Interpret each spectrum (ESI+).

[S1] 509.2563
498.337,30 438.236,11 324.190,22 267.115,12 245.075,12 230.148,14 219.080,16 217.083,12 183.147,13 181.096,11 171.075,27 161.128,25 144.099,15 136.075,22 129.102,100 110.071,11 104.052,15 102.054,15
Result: Fragments with one fitting formula: 102.054 C4H8NO2+. Eluted at 233 s.

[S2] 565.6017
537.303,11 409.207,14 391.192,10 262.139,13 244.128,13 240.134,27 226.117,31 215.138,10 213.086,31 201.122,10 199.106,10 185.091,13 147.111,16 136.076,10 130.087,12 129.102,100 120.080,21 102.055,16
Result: Fragments with one fitting formula: 136.076 C8H10NO+, 130.087 C6H12NO2+, 102.055 C4H8NO2+. Eluted at 236 s.

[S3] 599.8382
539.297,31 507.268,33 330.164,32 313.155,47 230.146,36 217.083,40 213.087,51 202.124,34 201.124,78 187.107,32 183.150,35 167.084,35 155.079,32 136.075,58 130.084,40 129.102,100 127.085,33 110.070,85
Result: Unknown. Eluted at 237 s.

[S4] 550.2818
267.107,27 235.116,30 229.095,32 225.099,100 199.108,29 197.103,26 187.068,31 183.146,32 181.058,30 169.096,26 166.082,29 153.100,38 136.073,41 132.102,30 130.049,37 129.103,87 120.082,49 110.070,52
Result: Fragments with one fitting formula: 130.049 C5H8NO3+. Eluted at 238 s.

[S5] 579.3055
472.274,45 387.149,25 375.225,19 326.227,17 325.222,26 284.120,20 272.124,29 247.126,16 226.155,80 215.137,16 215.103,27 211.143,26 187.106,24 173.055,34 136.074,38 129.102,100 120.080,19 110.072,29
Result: Fragments with one fitting formula: 173.055 C6H9N2O4+. Eluted at 242 s.

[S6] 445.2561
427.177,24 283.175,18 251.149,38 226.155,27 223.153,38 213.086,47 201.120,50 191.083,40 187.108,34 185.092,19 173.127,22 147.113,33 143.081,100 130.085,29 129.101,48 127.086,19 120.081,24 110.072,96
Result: Fragments with one fitting formula: 143.081 C6H11N2O2+. Eluted at 244 s.

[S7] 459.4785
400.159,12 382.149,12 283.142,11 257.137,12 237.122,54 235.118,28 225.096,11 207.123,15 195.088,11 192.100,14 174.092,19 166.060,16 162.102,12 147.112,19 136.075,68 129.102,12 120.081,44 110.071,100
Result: Fragments with one fitting formula: 147.112 C6H15N2O2+. Eluted at 249 s.

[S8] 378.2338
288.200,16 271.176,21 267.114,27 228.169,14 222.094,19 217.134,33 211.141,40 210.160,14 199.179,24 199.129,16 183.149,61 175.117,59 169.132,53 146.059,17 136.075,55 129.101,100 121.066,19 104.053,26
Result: Fragments with one fitting formula: 121.066 C8H9O+. Eluted at 250 s.

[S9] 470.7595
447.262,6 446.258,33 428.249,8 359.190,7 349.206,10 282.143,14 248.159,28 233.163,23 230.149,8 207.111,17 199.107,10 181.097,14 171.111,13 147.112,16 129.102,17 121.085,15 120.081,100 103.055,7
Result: Fragments with one fitting formula: 147.112 C6H15N2O2+, 103.055 C8H7+. Eluted at 251 s.

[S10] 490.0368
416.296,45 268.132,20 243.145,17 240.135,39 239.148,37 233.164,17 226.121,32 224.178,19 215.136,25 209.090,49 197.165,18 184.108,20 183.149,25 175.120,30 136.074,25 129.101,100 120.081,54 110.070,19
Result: No annotation. Eluted at 273 s.

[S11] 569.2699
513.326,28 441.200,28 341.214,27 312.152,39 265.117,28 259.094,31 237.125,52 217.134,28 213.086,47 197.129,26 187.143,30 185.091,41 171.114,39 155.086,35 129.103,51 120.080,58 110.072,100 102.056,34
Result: Fragments with one fitting formula: 155.086 C12H11+. Eluted at 274 s.

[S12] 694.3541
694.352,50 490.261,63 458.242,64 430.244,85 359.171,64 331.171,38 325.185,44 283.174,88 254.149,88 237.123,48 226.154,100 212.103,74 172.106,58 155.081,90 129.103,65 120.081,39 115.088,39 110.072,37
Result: Likely formula C35H47N7O8 ([M+H]+, ion C35H48N7O8+). Eluted at 278 s.
Peak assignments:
  694.352 precursor
  458.242 C28H32N3O3+
  331.171 C12H23N6O5+
  254.149 C12H20N3O3+
  237.123 C12H17N2O3+
  226.154 C11H20N3O2+
  155.081 C7H11N2O2+
Ranked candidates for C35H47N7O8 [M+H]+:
  CC(NC(=O)C(NC(=O)CNC(=O)C1CCCN1C(=O)CNC(=O)C(N)Cc1ccccc1)C(C)C)C(=O)NC(Cc1ccccc1)C(=O)O (in silico), p=22%
  other, p=78%

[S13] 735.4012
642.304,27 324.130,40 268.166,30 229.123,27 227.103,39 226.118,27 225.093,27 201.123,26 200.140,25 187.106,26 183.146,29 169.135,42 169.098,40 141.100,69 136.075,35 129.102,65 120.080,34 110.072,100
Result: Unassigned. Eluted at 279 s.

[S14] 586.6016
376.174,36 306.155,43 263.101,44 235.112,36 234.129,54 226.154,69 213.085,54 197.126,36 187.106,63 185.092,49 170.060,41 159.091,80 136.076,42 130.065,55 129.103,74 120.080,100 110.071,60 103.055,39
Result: Fragments with one fitting formula: 159.091 C10H11N2+, 136.076 C8H10NO+, 130.065 C9H8N+, 103.055 C8H7+. Possible markers: 159.091 (tryptophan immonium), 136.076 (tyrosine immonium), 130.065 (indole methylene). Eluted at 280 s.

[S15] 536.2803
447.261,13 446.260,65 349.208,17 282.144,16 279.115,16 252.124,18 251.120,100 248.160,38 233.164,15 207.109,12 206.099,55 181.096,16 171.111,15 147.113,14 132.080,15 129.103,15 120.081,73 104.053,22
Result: Fragments with one fitting formula: 132.080 C9H10N+. Eluted at 281 s.

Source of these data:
Organism: Homo sapiens
Mass spectrometer: maXis
This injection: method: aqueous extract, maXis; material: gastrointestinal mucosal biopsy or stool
Study: Human dataset
